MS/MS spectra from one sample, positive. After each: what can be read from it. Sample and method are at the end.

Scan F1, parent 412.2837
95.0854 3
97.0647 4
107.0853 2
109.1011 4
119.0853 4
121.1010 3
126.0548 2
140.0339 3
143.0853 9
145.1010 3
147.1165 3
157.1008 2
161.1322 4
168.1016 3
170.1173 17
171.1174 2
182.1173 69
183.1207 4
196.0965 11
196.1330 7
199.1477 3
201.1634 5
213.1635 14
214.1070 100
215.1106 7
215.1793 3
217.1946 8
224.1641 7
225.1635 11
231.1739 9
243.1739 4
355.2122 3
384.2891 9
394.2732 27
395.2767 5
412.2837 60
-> Ion formula C26H38NO3+; adduct and structure open. Likely class: Prenol lipids. Estimated probability 0.99. Eluted at 692 s.
Fragment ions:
- 143.0853 C11H11+
- 170.1173 C9H16NO2+
- 182.1173 C10H16NO2+
- 196.0965 C10H14NO3+
- 196.1330 C11H18NO2+
- 201.1634 C15H21+
- 213.1635 C16H21+
- 217.1946 C16H25+
- 224.1641 C13H22NO2+
- 225.1635 C17H21+
- 231.1739 C16H23O+
- 384.2891 C25H38NO2+ (CO lost)
- 394.2732 C26H36NO2+ (H2O lost)
- 412.2837 C26H38NO3+ (precursor)

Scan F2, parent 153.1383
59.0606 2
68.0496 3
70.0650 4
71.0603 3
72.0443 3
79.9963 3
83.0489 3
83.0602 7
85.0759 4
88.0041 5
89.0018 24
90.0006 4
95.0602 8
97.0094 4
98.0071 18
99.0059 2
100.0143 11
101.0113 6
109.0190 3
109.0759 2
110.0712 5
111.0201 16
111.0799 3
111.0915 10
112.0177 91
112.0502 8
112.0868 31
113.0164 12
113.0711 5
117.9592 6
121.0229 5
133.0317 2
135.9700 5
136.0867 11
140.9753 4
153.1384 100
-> Ion formula C9H17N2+; adduct and structure open. This ion alone may not settle the call. Much of the strong signal is not assigned to this ion. Eluted at 693 s.

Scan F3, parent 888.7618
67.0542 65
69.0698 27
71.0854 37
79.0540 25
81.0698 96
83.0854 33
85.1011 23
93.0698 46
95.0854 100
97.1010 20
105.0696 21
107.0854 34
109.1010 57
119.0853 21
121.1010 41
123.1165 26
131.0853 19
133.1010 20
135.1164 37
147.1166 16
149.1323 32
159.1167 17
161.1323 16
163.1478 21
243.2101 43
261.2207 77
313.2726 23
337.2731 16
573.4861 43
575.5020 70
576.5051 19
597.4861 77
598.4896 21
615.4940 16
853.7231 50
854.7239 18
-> Ion formula probably C55H102NO7+. Eluted at 689 s.
Fragment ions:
- 67.0542 C5H7+
- 69.0698 C5H9+
- 71.0854 C5H11+
- 79.0540 C6H7+
- 81.0698 C6H9+
- 83.0854 C6H11+
- 85.1011 C6H13+
- 93.0698 C7H9+
- 95.0854 C7H11+
- 97.1010 C7H13+
- 105.0696 C8H9+
- 107.0854 C8H11+
- 109.1010 C8H13+
- 119.0853 C9H11+
- 121.1010 C9H13+
- 123.1165 C9H15+
- 131.0853 C10H11+
- 133.1010 C10H13+
- 135.1164 C10H15+
- 147.1166 C11H15+
- 149.1323 C11H17+
- 159.1167 C12H15+
- 161.1323 C12H17+
- 163.1478 C12H19+
- 243.2101 C18H27+
- 261.2207 C18H29O+
- 313.2726 C19H37O3+
- 337.2731 C21H37O3+
- 573.4861 C37H65O4+
- 575.5020 C37H67O4+
- 853.7231 C55H97O6+ (H2O + NH3 lost)

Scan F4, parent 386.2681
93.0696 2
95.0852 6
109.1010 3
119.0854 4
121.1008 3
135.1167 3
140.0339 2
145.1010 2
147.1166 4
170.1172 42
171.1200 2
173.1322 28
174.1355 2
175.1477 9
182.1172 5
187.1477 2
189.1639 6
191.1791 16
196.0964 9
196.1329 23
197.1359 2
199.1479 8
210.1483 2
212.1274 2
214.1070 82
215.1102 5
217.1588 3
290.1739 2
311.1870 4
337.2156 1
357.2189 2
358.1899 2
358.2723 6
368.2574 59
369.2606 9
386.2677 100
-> C24H36NO3+; most likely C24H35NO3 as [M+H]+. No structure assigned. Estimated probability 0.92. Eluted at 691 s.
Fragment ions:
- 95.0852 C7H11+
- 119.0854 C9H11+
- 121.1008 C9H13+
- 147.1166 C11H15+
- 170.1172 C9H16NO2+
- 173.1322 C13H17+
- 175.1477 C13H19+
- 182.1172 C10H16NO2+
- 189.1639 C14H21+
- 191.1791 C14H23+
- 196.0964 C10H14NO3+
- 196.1329 C11H18NO2+
- 199.1479 C15H19+
- 358.2723 C23H36NO2+ (CO lost)
- 368.2574 C24H34NO2+ (H2O lost)
- 386.2677 C24H36NO3+ (precursor)

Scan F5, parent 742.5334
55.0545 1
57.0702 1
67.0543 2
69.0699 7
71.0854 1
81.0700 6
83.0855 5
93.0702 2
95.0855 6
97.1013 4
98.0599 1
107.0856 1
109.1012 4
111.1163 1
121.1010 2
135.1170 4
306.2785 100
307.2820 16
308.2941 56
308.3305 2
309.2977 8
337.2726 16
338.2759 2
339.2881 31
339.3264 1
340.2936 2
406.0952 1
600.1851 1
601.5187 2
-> [M+H]+ of C41H76NO8P; a weak lead is LNAPE 18:1/N-18:2, CCCCCC=CCC=CCCCCCCCC(=O)NCCOP(=O)(O)OCC(O)COC(=O)CCCCCCCC=CCCCCCCCC or something close to it. Estimated probability 0.56. Eluted at 695 s.
Ranked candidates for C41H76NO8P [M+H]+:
- LNAPE 18:1/N-18:2, CCCCCC=CCC=CCCCCCCCC(=O)NCCOP(=O)(O)OCC(O)COC(=O)CCCCCCCC=CCCCCCCCC (0.56)
- other (0.44)
Fragment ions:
- 69.0699 C5H9+
- 81.0700 C6H9+
- 83.0855 C6H11+
- 95.0855 C7H11+
- 306.2785 C20H36NO+
- 308.2941 C20H38NO+
- 337.2726 C21H37O3+
- 339.2881 C21H39O3+

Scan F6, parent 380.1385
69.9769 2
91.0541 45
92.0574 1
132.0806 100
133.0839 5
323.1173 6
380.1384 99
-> Likely Benzomalvin B, CN1C(=O)c2ccccc2-n2c(nc3ccccc3c2=O)C1=Cc1ccccc1 (C24H17N3O2, [M+H]+). Likely class: Pyrimidodiazepines. Estimated probability 0.73. Eluted at 688 s.
Ranked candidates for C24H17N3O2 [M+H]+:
- Benzomalvin B, CN1C(=O)c2ccccc2-n2c(nc3ccccc3c2=O)C1=Cc1ccccc1 (0.73)
- other (0.27)
Fragment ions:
- 91.0541 C7H7+ benzyl/tropylium
- 132.0806 C9H10N+
- 323.1173 C22H15N2O+ (C2H3NO lost)
- 380.1384 C24H18N3O2+ (precursor)

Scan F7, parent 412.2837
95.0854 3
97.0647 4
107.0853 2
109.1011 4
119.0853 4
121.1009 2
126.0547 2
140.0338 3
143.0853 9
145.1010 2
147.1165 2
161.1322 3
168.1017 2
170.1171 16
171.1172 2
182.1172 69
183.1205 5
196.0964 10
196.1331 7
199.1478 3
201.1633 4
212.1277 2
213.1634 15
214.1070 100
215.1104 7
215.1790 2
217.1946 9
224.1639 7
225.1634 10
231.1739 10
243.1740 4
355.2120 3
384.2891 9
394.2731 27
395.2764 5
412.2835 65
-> Ion formula C26H38NO3+; adduct and structure open. Estimated probability 0.99. Eluted at 681 s.
Fragment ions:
- 119.0853 C9H11+
- 143.0853 C11H11+
- 170.1171 C9H16NO2+
- 182.1172 C10H16NO2+
- 196.0964 C10H14NO3+
- 196.1331 C11H18NO2+
- 201.1633 C15H21+
- 213.1634 C16H21+
- 217.1946 C16H25+
- 224.1639 C13H22NO2+
- 225.1634 C17H21+
- 231.1739 C16H23O+
- 384.2891 C25H38NO2+ (CO lost)
- 394.2731 C26H36NO2+ (H2O lost)
- 412.2835 C26H38NO3+ (precursor)

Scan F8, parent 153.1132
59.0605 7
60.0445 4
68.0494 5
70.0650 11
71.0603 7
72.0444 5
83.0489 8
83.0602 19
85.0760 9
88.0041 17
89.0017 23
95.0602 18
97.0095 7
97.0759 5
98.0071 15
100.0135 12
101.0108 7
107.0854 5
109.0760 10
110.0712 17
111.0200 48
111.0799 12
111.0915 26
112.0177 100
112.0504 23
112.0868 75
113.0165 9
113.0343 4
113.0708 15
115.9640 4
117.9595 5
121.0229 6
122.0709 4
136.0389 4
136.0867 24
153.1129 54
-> Ion formula C7H13N4+; adduct and structure open. Eluted at 690 s.

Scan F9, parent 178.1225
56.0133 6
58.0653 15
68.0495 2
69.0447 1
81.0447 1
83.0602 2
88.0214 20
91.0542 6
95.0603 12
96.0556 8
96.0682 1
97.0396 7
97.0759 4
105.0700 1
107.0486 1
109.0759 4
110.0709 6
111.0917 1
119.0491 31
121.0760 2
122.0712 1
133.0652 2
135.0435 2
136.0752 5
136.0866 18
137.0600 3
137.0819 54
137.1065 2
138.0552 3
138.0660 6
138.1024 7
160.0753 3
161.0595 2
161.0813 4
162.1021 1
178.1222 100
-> Ion formula probably C11H16NO+. Eluted at 692 s.

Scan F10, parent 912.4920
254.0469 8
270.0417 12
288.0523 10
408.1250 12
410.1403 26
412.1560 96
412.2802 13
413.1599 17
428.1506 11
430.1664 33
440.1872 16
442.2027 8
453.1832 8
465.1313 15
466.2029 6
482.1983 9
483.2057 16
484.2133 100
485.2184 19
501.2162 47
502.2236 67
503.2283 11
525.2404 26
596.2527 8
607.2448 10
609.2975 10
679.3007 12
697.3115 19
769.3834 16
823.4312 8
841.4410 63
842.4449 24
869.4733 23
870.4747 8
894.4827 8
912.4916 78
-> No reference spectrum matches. No confident formula. Eluted at 694 s.

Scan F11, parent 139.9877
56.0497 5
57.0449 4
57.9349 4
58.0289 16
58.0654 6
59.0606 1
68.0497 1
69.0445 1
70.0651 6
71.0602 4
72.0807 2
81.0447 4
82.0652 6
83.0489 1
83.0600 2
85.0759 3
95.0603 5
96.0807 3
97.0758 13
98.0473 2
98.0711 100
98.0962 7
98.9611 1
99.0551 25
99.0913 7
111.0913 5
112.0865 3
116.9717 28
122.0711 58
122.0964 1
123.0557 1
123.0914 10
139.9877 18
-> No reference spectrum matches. No confident formula. Eluted at 683 s.

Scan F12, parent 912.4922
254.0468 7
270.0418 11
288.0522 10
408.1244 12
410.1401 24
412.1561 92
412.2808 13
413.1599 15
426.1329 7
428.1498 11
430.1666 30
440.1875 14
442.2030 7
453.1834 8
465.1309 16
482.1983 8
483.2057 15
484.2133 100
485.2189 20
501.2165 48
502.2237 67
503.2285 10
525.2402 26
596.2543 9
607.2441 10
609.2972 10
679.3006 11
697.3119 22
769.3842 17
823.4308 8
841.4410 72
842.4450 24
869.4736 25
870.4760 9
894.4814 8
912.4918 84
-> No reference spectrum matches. No confident formula. Eluted at 683 s.

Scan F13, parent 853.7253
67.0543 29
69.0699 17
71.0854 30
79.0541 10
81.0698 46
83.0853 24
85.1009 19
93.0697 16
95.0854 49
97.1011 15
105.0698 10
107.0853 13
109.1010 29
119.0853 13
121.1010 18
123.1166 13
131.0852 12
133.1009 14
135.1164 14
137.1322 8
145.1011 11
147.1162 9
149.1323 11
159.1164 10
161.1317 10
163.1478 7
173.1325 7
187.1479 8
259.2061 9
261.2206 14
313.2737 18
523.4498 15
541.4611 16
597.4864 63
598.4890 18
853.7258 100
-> Ion formula probably C53H98NaO6+. A better scan would help confirm this. Estimated probability 0.86. Eluted at 686 s.
Fragment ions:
- 67.0543 C5H7+
- 69.0699 C5H9+
- 71.0854 C5H11+
- 79.0541 C6H7+
- 81.0698 C6H9+
- 83.0853 C6H11+
- 85.1009 C6H13+
- 93.0697 C7H9+
- 95.0854 C7H11+
- 97.1011 C7H13+
- 105.0698 C8H9+
- 107.0853 C8H11+
- 109.1010 C8H13+
- 119.0853 C9H11+
- 121.1010 C9H13+
- 123.1166 C9H15+
- 131.0852 C10H11+
- 133.1009 C10H13+
- 135.1164 C10H15+
- 137.1322 C10H17+
- 145.1011 C11H13+
- 147.1162 C11H15+
- 149.1323 C11H17+
- 159.1164 C12H15+
- 161.1317 C12H17+
- 163.1478 C12H19+
- 173.1325 C13H17+
- 187.1479 C14H19+
- 259.2061 C18H27O+
- 261.2206 C18H29O+
- 313.2737 C19H37O3+
- 541.4611 C36H61O3+
- 597.4864 C37H66NaO4+
- 853.7258 C53H98NaO6+ (precursor)

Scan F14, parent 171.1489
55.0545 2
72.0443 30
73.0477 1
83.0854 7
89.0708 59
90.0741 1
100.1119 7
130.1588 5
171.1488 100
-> Tentatively 3-Cyclohexyl-1,1-dimethylurea, CN(C)C(=O)NC1CCCCC1 (C9H18N2O, [M+H]+). Estimated probability 0.53. Eluted at 686 s.
Ranked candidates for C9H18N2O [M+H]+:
- 3-Cyclohexyl-1,1-dimethylurea, CN(C)C(=O)NC1CCCCC1 (0.53)
- other (0.47)
Fragment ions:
- 72.0443 C3H6NO+ (C6H13N lost)
- 83.0854 C6H11+ (C3H8N2O lost)
- 89.0708 C3H9N2O+ (C6H10 lost)
- 100.1119 C6H14N+ (C3H5NO lost)
- 171.1488 C9H19N2O+ (precursor)

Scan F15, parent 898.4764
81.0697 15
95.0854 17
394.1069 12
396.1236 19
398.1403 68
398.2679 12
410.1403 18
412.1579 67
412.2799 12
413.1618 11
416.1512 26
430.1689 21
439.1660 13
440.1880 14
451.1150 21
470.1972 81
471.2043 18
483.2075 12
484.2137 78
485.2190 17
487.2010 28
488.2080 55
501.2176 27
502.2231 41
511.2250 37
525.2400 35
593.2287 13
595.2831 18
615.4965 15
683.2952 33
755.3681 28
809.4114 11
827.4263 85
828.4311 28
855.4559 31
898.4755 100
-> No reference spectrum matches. No confident formula. Fragments with one fitting formula: 95.0854 C7H11+, 81.0697 C6H9+. Eluted at 688 s.

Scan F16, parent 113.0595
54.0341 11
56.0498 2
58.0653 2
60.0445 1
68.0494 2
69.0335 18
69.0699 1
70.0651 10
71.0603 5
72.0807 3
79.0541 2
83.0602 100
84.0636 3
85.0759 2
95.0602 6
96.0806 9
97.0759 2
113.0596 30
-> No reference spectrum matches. No confident formula. Fragments with one fitting formula: 83.0602 C4H7N2+, 71.0603 C3H7N2+, 69.0335 C4H5O+, 54.0341 C3H4N+. Eluted at 693 s.

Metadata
Instrument: Q Exactive
Method: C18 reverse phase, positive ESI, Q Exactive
Run type: pooled QC
Data set: Chemical and Genetic Fungal Diversity
